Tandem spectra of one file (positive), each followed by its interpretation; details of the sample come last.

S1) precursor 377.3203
{377.320, 100} [C28H41+ precursor], {69.071, 14} [C5H9+]
{159.117, 12} [C12H15+], {157.101, 10} [C12H13+]
{253.195, 6} [C19H25+], {251.179, 6} [C19H23+]
{83.086, 5} [C6H11+], {171.117, 5} [C13H15+]
{125.133, 4} [C9H17+], {293.226, 3} [C22H29+]
Call: C28H41+; most likely C28H44O2 as [M+H-2H2O]+. No structure assigned. Eluted at 3392 s.
Chance of each structure for C28H44O2 [M+H-2H2O]+: 5,6-Epoxyergosterol, CC(C)C(C)C=CC(C)C1CCC2C3=CC4OC45CC(O)CCC5(C)C3CCC21C 7% | CC(C)C(C)C=CC(C)C1CCC2C3=CCC4(O)CC(O)CCC4(C)C3=CCC21C (in silico) 4% | CC(C)C(C)C=CC(C)C1CCC2C3=CC(O)C4=CC(O)CCC4(C)C3CCC21C (in silico) 4% | something else 85%

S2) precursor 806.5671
{146.982, 100} [C2H5NaO4P+], {623.500, 84}
{86.097, 27} [C5H12N+], {747.492, 21}
{601.519, 19}, {184.073, 10}
{622.489, 8}, {806.568, 8} [C44H82NNaO8P+ precursor]
{624.503, 8}, {232.073, 7}
Call: Best ion formula, uncertain: C44H82NNaO8P+. Likely class: Glycerophospholipids. Eluted at 3392 s.

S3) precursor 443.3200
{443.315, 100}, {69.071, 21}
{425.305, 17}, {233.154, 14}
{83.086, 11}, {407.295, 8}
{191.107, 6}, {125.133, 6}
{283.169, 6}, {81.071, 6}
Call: Low-mass fragments fit 125.133 C9H17+, 83.086 C6H11+, 81.071 C6H9+, 69.071 C5H9+. Eluted at 3397 s.

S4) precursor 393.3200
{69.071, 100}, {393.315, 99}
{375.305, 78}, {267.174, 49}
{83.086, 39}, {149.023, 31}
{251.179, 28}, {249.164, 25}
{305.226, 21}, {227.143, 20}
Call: Low-mass fragments fit 83.086 C6H11+, 69.071 C5H9+. Eluted at 3398 s.

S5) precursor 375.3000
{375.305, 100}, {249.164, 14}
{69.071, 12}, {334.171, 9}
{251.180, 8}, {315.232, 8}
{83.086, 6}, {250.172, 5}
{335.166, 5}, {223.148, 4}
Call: Low-mass fragments fit 83.086 C6H11+, 69.071 C5H9+. Eluted at 3399 s.

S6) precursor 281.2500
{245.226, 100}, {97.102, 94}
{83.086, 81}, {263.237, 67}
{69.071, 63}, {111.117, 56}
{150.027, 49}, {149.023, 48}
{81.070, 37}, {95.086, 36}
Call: Low-mass fragments fit 83.086 C6H11+, 81.070 C6H9+, 69.071 C5H9+. Eluted at 3399 s.

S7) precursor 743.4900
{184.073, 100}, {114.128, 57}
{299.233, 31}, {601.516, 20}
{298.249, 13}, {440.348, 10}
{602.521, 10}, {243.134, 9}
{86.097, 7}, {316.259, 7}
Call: Low-mass fragments fit 114.128 C7H16N+, 86.097 C5H12N+. Eluted at 3406 s.

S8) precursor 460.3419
{315.232, 100} [C21H31O2+], {69.071, 43} [C5H9+]
{316.235, 38}, {149.132, 29} [C11H17+]
{191.107, 26} [C12H15O2+], {83.086, 20} [C6H11+]
{443.315, 16} [C28H43O4+], {125.133, 14} [C9H17+]
{219.211, 14} [C16H27+], {425.305, 13} [C28H41O3+]
Call: Best ion formula, uncertain: C28H46NO4+. Another ion of the same compound would help confirm this. Eluted at 3412 s.

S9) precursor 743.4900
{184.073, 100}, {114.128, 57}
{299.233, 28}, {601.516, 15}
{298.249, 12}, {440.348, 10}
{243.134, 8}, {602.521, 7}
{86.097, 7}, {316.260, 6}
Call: Low-mass fragments fit 114.128 C7H16N+, 86.097 C5H12N+. Eluted at 3423 s.

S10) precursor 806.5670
{146.982, 100} [C2H5NaO4P+], {623.501, 92}
{86.097, 36} [C5H12N+], {601.519, 23}
{747.493, 20} [C41H73NaO8P+], {806.567, 9} [C44H82NNaO8P+ precursor]
{624.505, 8}, {622.489, 7}
{184.073, 6}, {232.073, 5}
Call: Best ion formula, uncertain: C44H82NNaO8P+. Likely class: Glycerophospholipids. Eluted at 3426 s.

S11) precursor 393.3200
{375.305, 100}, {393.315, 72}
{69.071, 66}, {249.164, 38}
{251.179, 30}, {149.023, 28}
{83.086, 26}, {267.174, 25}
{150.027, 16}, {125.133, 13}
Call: Low-mass fragments fit 125.133 C9H17+, 83.086 C6H11+, 69.071 C5H9+. Eluted at 3430 s.

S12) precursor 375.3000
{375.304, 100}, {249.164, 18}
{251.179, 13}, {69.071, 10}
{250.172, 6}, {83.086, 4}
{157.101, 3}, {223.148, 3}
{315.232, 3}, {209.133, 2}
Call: Tentative formulas, best first: C23H39N2O2+, score 0.12. Low-mass fragments fit 157.101 C12H13+, 83.086 C6H11+, 69.071 C5H9+. Eluted at 3433 s.

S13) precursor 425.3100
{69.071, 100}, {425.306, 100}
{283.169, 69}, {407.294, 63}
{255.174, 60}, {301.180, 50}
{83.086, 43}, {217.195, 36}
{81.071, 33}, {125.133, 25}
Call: Low-mass fragments fit 125.133 C9H17+, 83.086 C6H11+, 81.071 C6H9+, 69.071 C5H9+. Eluted at 3434 s.

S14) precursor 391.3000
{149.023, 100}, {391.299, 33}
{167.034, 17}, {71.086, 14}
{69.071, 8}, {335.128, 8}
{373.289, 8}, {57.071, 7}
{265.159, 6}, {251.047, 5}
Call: Low-mass fragments fit 71.086 C5H11+, 69.071 C5H9+, 57.071 C4H9+. Eluted at 3438 s.

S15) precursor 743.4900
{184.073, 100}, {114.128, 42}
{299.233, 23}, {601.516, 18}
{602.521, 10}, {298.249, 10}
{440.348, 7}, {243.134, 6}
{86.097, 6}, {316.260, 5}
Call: Low-mass fragments fit 114.128 C7H16N+, 86.097 C5H12N+. Eluted at 3439 s.

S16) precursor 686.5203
{413.253, 100} [C22H37O7+], {467.373, 63} [C28H51O5+]
{497.384, 57} [C29H53O6+], {203.128, 34} [C10H19O4+]
{109.102, 15} [C8H13+], {173.117, 14} [C9H17O3+]
{125.096, 13} [C8H13O+], {381.227, 11}
{59.050, 7} [C3H7O+], {184.073, 6}
Call: Best ion formula, uncertain: C38H72NO9+. Eluted at 3440 s.

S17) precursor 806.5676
{146.982, 100} [C2H5NaO4P+], {623.500, 87}
{86.097, 31} [C5H12N+], {601.518, 23}
{747.493, 21} [C41H73NaO8P+], {184.073, 8}
{806.567, 8} [C44H82NNaO8P+ precursor], {624.503, 7}
{622.489, 6}, {232.073, 6}
Call: Best ion formula, uncertain: C44H82NNaO8P+. Eluted at 3443 s.

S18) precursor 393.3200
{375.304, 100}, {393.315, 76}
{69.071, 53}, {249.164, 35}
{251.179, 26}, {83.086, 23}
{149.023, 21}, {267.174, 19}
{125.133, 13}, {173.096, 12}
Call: Low-mass fragments fit 125.133 C9H17+, 83.086 C6H11+, 69.071 C5H9+. Eluted at 3446 s.

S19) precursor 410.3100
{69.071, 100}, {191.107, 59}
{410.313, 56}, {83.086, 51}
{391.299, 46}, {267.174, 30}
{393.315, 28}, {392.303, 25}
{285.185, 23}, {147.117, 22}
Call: Tentative formulas, best first: C20H44NO7+, score 0.54. If C20H44NO7+: assigned ions: 392.303 C20H42NO6+, 191.107 C12H15O2+, 147.117 C11H15+, 83.086 C6H11+, 69.071 C5H9+. Eluted at 3449 s.

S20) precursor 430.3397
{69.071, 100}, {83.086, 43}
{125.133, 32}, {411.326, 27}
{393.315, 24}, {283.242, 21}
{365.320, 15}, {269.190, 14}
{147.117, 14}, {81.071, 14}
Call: Best ion formula, uncertain: C28H45O3+. The selected precursor is its M+1 isotope peak. Eluted at 3455 s.

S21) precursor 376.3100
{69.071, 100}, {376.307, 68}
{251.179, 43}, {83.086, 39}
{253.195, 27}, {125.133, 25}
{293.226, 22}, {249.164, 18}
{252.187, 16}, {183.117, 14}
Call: Low-mass fragments fit 125.133 C9H17+, 83.086 C6H11+, 69.071 C5H9+. Eluted at 3456 s.

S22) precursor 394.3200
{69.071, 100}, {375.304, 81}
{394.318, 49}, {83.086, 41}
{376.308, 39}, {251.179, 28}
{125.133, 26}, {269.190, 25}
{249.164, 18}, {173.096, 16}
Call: Low-mass fragments fit 125.133 C9H17+, 83.086 C6H11+, 69.071 C5H9+. Eluted at 3465 s.

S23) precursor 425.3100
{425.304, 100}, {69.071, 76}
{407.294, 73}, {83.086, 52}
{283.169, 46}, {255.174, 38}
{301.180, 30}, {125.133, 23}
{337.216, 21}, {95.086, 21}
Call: Low-mass fragments fit 125.133 C9H17+, 95.086 C7H11+, 83.086 C6H11+, 69.071 C5H9+. Eluted at 3469 s.

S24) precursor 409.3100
{409.309, 100} [C28H41O2+ precursor], {69.071, 54} [C5H9+]
{89.060, 47}, {391.190, 45}
{323.128, 44}, {391.299, 40} [C28H39O+]
{83.086, 30} [C6H11+], {133.086, 28}
{335.128, 28}, {195.123, 24}
Call: Best ion formula, uncertain: C28H41O2+. Eluted at 3479 s.
Chance of each structure for C28H42O3 [M+H-H2O]+: 5,8-Epidioxyergosta-6,9(11),22-trien-3-ol, CC(C)C(C)C=CC(C)C1CCC2C34C=CC5(CC(O)CCC5(C)C3=CCC12C)OO4 20% | something else 80%

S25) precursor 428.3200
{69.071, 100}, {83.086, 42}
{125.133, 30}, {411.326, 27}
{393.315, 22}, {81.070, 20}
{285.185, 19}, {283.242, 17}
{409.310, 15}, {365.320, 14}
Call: Tentative formulas, best first: C24H46NO3S+, score 0.66. The first would be C24H45NO3S as [M+H]+. If C24H46NO3S+: assigned ions: 283.242 C21H31+, 125.133 C9H17+, 83.086 C6H11+, 81.070 C6H9+, 69.071 C5H9+. Eluted at 3483 s.

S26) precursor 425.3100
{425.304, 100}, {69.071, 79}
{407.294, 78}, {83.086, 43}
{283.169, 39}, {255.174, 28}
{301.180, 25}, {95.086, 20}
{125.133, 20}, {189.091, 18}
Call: Low-mass fragments fit 125.133 C9H17+, 95.086 C7H11+, 83.086 C6H11+, 69.071 C5H9+. Eluted at 3485 s.

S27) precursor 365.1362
{365.136, 100} [C20H22NaO5+ precursor], {89.060, 35}
{151.097, 34} [C6H15O4+], {133.086, 13}
{88.076, 8}, {71.086, 6} [C5H11+]
{85.102, 5} [C6H13+], {73.029, 4} [C3H5O2+]
{57.071, 4} [C4H9+], {69.071, 4} [C5H9+]
Call: Best ion formula, uncertain: C20H22NaO5+. Eluted at 3488 s.

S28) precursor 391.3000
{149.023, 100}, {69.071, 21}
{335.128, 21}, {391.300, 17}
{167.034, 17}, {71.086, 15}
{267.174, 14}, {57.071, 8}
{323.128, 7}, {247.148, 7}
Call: Composition C28H39O+; not identified further. Another ion of the same compound would help confirm this. Eluted at 3494 s.

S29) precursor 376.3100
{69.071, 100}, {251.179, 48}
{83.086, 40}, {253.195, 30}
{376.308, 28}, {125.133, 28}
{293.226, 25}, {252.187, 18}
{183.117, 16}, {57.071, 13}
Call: Low-mass fragments fit 125.133 C9H17+, 83.086 C6H11+, 69.071 C5H9+, 57.071 C4H9+. Eluted at 3495 s.

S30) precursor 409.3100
{409.310, 100} [C28H41O2+ precursor], {323.128, 52}
{69.071, 48} [C5H9+], {391.191, 46}
{391.299, 36} [C28H39O+], {335.128, 27}
{83.086, 22} [C6H11+], {267.174, 22} [C19H23O+]
{285.185, 15} [C19H25O2+], {381.315, 15} [C27H41O+]
Call: Composition C28H41O2+; not identified further. Eluted at 3496 s.

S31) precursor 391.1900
{149.023, 100} [C8H5O3+], {391.190, 72} [C25H27O4+ precursor]
{335.128, 20} [C21H19O4+], {167.034, 18} [C8H7O4+]
{69.071, 16} [C5H9+], {71.086, 15} [C5H11+]
{267.174, 10} [C19H23O+], {323.128, 8} [C20H19O4+]
{57.071, 7} [C4H9+], {373.289, 5}
Call: Best ion formula, uncertain: C25H27O4+. Eluted at 3498 s.

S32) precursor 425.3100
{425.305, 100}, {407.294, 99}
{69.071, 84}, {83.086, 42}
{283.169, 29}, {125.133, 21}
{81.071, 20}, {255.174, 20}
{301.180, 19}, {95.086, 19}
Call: Low-mass fragments fit 125.133 C9H17+, 95.086 C7H11+, 83.086 C6H11+, 81.071 C6H9+, 69.071 C5H9+. Eluted at 3502 s.

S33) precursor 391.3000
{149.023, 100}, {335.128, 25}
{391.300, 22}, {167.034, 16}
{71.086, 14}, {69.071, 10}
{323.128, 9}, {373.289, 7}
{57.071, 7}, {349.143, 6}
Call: Best ion formula, uncertain: C28H39O+. Another ion of the same compound would help confirm this. Much of the strong signal is not assigned to this ion. Eluted at 3511 s.

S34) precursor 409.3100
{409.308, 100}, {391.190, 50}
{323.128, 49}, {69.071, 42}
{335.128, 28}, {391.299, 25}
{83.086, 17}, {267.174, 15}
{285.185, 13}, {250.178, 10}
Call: Neutral losses: H2O to 391.299. Low-mass fragments fit 83.086 C6H11+, 69.071 C5H9+. Eluted at 3512 s.

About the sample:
Organism: Aspergillus nidulans
MS platform: Q Exactive
Preparation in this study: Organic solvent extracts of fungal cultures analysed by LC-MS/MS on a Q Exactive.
Strain: FGSC A4
Genotype: wild type
Extract: organic solvent extract
Data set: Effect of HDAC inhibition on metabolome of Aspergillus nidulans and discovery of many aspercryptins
